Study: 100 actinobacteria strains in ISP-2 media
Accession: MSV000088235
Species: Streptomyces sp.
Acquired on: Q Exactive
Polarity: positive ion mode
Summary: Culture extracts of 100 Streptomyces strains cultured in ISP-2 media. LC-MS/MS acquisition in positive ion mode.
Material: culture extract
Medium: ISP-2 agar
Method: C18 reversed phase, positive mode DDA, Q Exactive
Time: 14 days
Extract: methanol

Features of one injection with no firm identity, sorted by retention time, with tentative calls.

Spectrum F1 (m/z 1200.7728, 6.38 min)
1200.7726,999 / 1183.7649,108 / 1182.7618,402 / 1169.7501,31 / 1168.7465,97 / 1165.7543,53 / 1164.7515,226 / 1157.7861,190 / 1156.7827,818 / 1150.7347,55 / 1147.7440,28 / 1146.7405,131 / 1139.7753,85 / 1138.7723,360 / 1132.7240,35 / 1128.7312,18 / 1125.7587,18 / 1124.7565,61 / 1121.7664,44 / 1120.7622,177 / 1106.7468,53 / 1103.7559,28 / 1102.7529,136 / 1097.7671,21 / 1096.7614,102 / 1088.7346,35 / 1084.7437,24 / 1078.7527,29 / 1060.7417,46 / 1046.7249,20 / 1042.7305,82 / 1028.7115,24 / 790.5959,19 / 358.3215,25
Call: Losses from the precursor: H2O to 1182.7618, 2 H2O to 1164.7515, CO2 to 1156.7827, 3 H2O to 1146.7405. No formula scored well. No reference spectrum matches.

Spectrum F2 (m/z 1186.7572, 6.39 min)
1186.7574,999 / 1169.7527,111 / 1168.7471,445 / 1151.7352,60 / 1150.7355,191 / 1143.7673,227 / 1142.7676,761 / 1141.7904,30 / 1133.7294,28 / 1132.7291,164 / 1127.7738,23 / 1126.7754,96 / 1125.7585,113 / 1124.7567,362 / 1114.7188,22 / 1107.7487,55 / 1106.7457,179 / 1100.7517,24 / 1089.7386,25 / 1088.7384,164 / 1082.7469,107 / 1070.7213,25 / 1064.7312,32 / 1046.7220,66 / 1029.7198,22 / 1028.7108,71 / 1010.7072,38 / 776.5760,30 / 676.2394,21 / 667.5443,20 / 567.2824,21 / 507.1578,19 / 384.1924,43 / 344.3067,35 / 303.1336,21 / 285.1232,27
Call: Losses from the precursor: H2O to 1168.7471, 2 H2O to 1150.7355, CO2 to 1142.7676. No formula scored well. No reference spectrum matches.

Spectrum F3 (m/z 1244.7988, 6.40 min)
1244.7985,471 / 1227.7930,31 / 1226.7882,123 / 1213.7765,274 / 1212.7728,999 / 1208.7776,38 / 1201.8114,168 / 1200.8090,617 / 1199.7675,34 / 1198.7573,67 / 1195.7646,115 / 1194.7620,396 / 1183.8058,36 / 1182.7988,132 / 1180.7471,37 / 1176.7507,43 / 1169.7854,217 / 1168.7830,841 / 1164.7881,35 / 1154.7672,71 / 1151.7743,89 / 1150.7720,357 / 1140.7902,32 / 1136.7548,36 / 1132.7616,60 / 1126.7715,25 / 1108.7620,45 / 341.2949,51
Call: Losses from the precursor: H2O to 1226.7882, CH4O to 1212.7728, CO2 to 1200.8090. No formula scored well. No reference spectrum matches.

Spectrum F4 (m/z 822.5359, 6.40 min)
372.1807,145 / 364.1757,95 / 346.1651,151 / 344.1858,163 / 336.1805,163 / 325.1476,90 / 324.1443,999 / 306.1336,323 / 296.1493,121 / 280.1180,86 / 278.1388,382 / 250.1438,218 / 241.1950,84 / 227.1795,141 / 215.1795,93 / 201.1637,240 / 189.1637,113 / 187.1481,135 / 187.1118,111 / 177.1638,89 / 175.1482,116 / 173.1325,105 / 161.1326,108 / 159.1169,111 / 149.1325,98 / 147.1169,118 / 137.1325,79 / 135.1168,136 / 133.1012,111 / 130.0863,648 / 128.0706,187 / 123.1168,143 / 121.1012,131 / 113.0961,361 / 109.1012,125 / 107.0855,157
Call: Best ion formula, uncertain: C45H76NO12+. (p = 0.54).
Possible structures for C45H75NO12 [M+H]+ (probability): Meridamycin, CCC1=CCC(C(C)=CC(C)C(C)O)OC(=O)C2CCCCN2C(=O)C(=O)C2(O)OC(CCC2C)CC(O)C(C)C(O)CC(O)CC(O)C(C)=CC(C)CC(C)C1O 16%; not listed 84%
Peaks: 372.1807 C21H26NO5+; 364.1757 C19H26NO6+; 346.1651 C19H24NO5+; 344.1858 C20H26NO4+; 336.1805 C18H26NO5+; 324.1443 C16H22NO6+; 306.1336 C16H20NO5+; 296.1493 C15H22NO5+; 280.1180 C14H18NO5+; 278.1388 C15H20NO4+; 250.1438 C14H20NO3+; 241.1950 C18H25+; 227.1795 C17H23+; 215.1795 C16H23+; 201.1637 C15H21+; 189.1637 C14H21+; 187.1481 C14H19+; 187.1118 C13H15O+; 177.1638 C13H21+; 175.1482 C13H19+; 173.1325 C13H17+; 161.1326 C12H17+; 159.1169 C12H15+; 149.1325 C11H17+; 147.1169 C11H15+; 137.1325 C10H17+; 135.1168 C10H15+; 133.1012 C10H13+; 130.0863 C6H12NO2+; 128.0706 C6H10NO2+; 123.1168 C9H15+; 121.1012 C9H13+; 113.0961 C7H13O+; 109.1012 C8H13+; 107.0855 C8H11+

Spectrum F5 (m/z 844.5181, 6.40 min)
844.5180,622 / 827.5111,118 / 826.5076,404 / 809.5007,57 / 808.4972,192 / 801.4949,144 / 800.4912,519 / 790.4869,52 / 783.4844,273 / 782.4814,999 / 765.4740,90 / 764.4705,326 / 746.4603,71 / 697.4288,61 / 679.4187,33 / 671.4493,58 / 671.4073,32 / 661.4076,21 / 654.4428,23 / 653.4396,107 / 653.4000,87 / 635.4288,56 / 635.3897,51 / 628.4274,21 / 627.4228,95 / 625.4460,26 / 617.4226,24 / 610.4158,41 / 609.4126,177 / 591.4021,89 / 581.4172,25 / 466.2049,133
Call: Best ion formula, uncertain: C45H75NNaO12+. (p = 0.54).
Peaks: 844.5180 C45H75NNaO12+ precursor; 826.5076 C45H73NNaO11+ (loss of H2O); 800.4912 C43H71NNaO11+ (loss of C2H4O); 782.4814 C43H69NNaO10+ (loss of C2H6O2); 697.4288 C39H62NaO9+; 671.4493 C38H64NaO8+; 635.4288 C38H60NaO6+; 627.4228 C36H60NaO7+; 609.4126 C36H58NaO6+; 591.4021 C36H56NaO5+; 466.2049 C21H33NNaO9+

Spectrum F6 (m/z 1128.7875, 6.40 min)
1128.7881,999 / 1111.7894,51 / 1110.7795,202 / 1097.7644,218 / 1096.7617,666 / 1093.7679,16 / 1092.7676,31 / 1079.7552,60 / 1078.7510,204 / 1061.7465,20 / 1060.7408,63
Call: Losses from the precursor: H2O to 1110.7795, CH4O to 1096.7617. No formula scored well. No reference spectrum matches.

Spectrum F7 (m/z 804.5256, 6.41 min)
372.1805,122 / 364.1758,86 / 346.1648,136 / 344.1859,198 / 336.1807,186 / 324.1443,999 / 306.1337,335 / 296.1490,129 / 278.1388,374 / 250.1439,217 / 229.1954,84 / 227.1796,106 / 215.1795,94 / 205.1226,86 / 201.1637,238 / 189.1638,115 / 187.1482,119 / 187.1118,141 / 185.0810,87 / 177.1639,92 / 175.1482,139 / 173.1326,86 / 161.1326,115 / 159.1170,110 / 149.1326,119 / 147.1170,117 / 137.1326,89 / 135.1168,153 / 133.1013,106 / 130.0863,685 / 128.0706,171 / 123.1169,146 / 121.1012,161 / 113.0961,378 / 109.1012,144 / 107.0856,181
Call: Best ion formula, uncertain: C45H74NO11+. (p = 0.59).
Peaks: 372.1805 C21H26NO5+; 364.1758 C19H26NO6+; 346.1648 C19H24NO5+; 344.1859 C20H26NO4+; 336.1807 C18H26NO5+; 324.1443 C16H22NO6+; 306.1337 C16H20NO5+; 296.1490 C15H22NO5+; 278.1388 C15H20NO4+; 250.1439 C14H20NO3+; 229.1954 C17H25+; 227.1796 C17H23+; 215.1795 C16H23+; 205.1226 C13H17O2+; 201.1637 C15H21+; 189.1638 C14H21+; 187.1482 C14H19+; 187.1118 C13H15O+; 185.0810 C9H13O4+; 177.1639 C13H21+; 175.1482 C13H19+; 173.1326 C13H17+; 161.1326 C12H17+; 159.1170 C12H15+; 149.1326 C11H17+; 147.1170 C11H15+; 137.1326 C10H17+; 135.1168 C10H15+; 133.1013 C10H13+; 130.0863 C6H12NO2+; 128.0706 C6H10NO2+; 123.1169 C9H15+; 121.1012 C9H13+; 113.0961 C7H13O+; 109.1012 C8H13+; 107.0856 C8H11+

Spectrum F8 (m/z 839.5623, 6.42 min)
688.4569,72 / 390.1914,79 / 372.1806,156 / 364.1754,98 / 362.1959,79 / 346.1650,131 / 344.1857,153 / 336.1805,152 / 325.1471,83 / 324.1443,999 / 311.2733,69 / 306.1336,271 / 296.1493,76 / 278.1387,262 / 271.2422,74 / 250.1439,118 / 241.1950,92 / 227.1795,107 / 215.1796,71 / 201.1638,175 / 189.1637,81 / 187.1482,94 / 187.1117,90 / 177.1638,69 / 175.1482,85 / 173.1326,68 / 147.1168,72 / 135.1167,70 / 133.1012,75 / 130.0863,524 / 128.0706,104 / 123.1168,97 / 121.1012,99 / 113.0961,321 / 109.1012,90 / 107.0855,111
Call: Low-mass fragments fit 173.1326 C13H17+, 147.1168 C11H15+, 135.1167 C10H15+, 133.1012 C10H13+, 130.0863 C6H12NO2+, 128.0706 C6H10NO2+, 123.1168 C9H15+, 121.1012 C9H13+, 113.0961 C7H13O+, 109.1012 C8H13+, 107.0855 C8H11+. No formula scored well. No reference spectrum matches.

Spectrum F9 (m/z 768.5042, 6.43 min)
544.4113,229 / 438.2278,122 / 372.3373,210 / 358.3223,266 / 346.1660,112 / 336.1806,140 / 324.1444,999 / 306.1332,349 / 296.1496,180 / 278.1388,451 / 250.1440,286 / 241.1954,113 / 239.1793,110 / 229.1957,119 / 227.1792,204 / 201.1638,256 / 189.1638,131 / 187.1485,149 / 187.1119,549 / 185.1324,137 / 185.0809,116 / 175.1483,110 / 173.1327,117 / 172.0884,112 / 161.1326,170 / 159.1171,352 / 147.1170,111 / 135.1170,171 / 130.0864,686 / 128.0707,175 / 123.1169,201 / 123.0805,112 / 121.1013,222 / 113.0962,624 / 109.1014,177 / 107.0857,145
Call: Low-mass fragments fit 173.1327 C13H17+, 161.1326 C12H17+, 159.1171 C12H15+, 147.1170 C11H15+, 135.1170 C10H15+, 130.0864 C6H12NO2+, 128.0707 C6H10NO2+, 123.1169 C9H15+, 123.0805 C8H11O+, 121.1013 C9H13+, 113.0962 C7H13O+, 109.1014 C8H13+, 107.0857 C8H11+. No formula scored well. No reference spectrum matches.

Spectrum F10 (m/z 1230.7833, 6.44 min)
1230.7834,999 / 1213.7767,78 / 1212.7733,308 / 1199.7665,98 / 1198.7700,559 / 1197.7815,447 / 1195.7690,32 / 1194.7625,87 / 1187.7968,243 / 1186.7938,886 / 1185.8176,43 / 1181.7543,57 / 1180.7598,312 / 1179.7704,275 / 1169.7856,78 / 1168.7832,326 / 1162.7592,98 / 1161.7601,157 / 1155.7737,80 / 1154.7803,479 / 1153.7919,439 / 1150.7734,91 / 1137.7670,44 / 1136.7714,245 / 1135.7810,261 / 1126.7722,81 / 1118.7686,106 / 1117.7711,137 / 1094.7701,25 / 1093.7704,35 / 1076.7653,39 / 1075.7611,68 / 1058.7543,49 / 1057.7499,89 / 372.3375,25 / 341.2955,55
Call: Tentatively Malolactomycin A, CN=C(NC)NCCCCCC=C(C)CC(C)C1OC(=O)C(C)C(O)C(C)=CCC(O)C(C)C(O)CC(O)C(C)C(O)CCC(C)C(O)CC2(O)OC(CC(OC(=O)CC(=O)O)CC(O)CC(O)CC(O)C(C)C(O)C=CC=CC1C)CC(O)C2O or a related isomer (C63H111N3O20, [M+H]+). (p = 0.50).
Possible structures for C63H111N3O20 [M+H]+ (probability): Malolactomycin A, CN=C(NC)NCCCCCC=C(C)CC(C)C1OC(=O)C(C)C(O)C(C)=CCC(O)C(C)C(O)CC(O)C(C)C(O)CCC(C)C(O)CC2(O)OC(CC(OC(=O)CC(=O)O)CC(O)CC(O)CC(O)C(C)C(O)C=CC=CC1C)CC(O)C2O 18%; Malolactomycin B, CN=C(NC)NCCCCCC=C(C)CC(C)C1OC(=O)C(C)C(O)C(C)=CCC(O)C(C)C(O)CC(O)C(C)C(O)CCC(C)C(O)CC2(O)OC(CC(O)CC(OC(=O)CC(=O)O)CC(O)CC(O)C(C)C(O)C=CC=CC1C)CC(O)C2O 8%; not listed 74%
Peaks: 1230.7834 C63H112N3O20+ precursor; 1212.7733 C63H110N3O19+ (loss of H2O); 1199.7665 C62H109N3O19+•; 1194.7625 C63H108N3O18+ (loss of 2 H2O); 1186.7938 C62H112N3O18+ (loss of CO2); 1168.7832 C62H110N3O17+ (loss of CH2O3); 1162.7592 C59H108N3O19+ (loss of C4H4O); 1161.7601 C60H109N2O19+ (loss of C3H3NO); 1150.7734 C62H108N3O16+ (loss of CH4O4); 1136.7714 C62H108N2O16+•; 1126.7722 C60H108N3O16+; 1118.7686 C58H108N3O17+; 1117.7711 C59H109N2O17+; 1075.7611 C57H107N2O16+; 1057.7499 C57H105N2O15+; 341.2955 C23H37N2+

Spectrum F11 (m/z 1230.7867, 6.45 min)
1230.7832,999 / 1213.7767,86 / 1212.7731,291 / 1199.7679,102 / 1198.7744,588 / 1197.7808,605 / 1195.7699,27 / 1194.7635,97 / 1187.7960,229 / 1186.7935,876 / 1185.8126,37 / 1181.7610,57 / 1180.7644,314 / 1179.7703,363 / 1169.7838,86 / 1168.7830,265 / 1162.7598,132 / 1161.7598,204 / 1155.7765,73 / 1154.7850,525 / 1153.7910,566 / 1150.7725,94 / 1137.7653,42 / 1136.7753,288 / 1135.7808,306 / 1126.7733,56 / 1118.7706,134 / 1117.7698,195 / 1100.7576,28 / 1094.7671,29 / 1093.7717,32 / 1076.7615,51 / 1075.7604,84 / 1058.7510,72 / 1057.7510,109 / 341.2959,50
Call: Tentatively Malolactomycin A, CN=C(NC)NCCCCCC=C(C)CC(C)C1OC(=O)C(C)C(O)C(C)=CCC(O)C(C)C(O)CC(O)C(C)C(O)CCC(C)C(O)CC2(O)OC(CC(OC(=O)CC(=O)O)CC(O)CC(O)CC(O)C(C)C(O)C=CC=CC1C)CC(O)C2O or a related isomer (C63H111N3O20, [M+H]+).

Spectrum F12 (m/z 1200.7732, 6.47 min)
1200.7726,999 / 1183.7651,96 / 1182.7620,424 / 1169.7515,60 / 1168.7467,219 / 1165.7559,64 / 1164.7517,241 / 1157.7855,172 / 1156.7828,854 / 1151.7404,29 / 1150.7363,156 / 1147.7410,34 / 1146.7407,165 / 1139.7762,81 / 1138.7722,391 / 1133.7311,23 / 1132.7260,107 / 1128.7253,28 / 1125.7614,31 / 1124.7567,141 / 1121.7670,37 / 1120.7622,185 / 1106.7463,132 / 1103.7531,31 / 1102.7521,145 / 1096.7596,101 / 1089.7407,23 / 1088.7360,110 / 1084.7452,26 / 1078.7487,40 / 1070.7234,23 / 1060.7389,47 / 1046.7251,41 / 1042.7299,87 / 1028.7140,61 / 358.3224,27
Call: Losses from the precursor: H2O to 1182.7620, CH4O to 1168.7467, 2 H2O to 1164.7517, CO2 to 1156.7828. No formula scored well. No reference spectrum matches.

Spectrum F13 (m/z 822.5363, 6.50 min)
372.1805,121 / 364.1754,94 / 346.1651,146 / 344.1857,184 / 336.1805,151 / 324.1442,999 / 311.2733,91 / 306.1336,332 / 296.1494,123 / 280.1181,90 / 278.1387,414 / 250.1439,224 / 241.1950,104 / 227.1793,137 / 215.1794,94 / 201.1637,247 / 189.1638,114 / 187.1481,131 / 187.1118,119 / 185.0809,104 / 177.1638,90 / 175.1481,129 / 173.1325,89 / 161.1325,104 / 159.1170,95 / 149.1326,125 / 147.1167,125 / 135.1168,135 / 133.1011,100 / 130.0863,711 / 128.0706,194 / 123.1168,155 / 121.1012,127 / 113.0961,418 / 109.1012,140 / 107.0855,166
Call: Best ion formula, uncertain: C45H76NO12+. (p = 0.54).
Possible structures for C45H75NO12 [M+H]+ (probability): Meridamycin, CCC1=CCC(C(C)=CC(C)C(C)O)OC(=O)C2CCCCN2C(=O)C(=O)C2(O)OC(CCC2C)CC(O)C(C)C(O)CC(O)CC(O)C(C)=CC(C)CC(C)C1O 16%; not listed 84%
Peaks: 372.1805 C21H26NO5+; 364.1754 C19H26NO6+; 346.1651 C19H24NO5+; 344.1857 C20H26NO4+; 336.1805 C18H26NO5+; 324.1442 C16H22NO6+; 311.2733 C23H35+; 306.1336 C16H20NO5+; 296.1494 C15H22NO5+; 280.1181 C14H18NO5+; 278.1387 C15H20NO4+; 250.1439 C14H20NO3+; 241.1950 C18H25+; 227.1793 C17H23+; 215.1794 C16H23+; 201.1637 C15H21+; 189.1638 C14H21+; 187.1481 C14H19+; 187.1118 C13H15O+; 185.0809 C9H13O4+; 177.1638 C13H21+; 175.1481 C13H19+; 173.1325 C13H17+; 161.1325 C12H17+; 159.1170 C12H15+; 149.1326 C11H17+; 147.1167 C11H15+; 135.1168 C10H15+; 133.1011 C10H13+; 130.0863 C6H12NO2+; 128.0706 C6H10NO2+; 123.1168 C9H15+; 121.1012 C9H13+; 113.0961 C7H13O+; 109.1012 C8H13+; 107.0855 C8H11+

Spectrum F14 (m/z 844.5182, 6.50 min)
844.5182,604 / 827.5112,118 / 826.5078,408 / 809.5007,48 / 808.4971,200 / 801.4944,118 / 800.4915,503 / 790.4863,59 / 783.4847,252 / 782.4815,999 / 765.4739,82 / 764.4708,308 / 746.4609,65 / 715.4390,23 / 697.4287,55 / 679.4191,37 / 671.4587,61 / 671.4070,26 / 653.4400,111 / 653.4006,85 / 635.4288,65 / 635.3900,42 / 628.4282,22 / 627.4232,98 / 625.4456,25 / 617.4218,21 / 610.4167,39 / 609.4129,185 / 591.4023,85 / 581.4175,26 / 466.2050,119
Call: Best ion formula, uncertain: C45H75NNaO12+. (p = 0.54).
Peaks: 844.5182 C45H75NNaO12+ precursor; 826.5078 C45H73NNaO11+ (loss of H2O); 800.4915 C43H71NNaO11+ (loss of C2H4O); 782.4815 C43H69NNaO10+ (loss of C2H6O2); 697.4287 C39H62NaO9+; 635.4288 C38H60NaO6+; 627.4232 C36H60NaO7+; 609.4129 C36H58NaO6+; 591.4023 C36H56NaO5+; 466.2050 C21H33NNaO9+

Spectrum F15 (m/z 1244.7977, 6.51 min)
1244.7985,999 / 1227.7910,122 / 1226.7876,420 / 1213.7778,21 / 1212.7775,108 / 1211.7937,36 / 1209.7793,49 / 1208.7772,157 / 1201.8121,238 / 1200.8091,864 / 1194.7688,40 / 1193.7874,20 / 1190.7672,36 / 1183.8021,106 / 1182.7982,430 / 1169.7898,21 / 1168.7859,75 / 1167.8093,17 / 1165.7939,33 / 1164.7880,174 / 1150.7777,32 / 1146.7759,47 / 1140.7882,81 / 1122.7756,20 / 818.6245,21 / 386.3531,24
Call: Losses from the precursor: H2O to 1226.7876, 2 H2O to 1208.7772, CO2 to 1200.8091. No formula scored well. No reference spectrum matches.
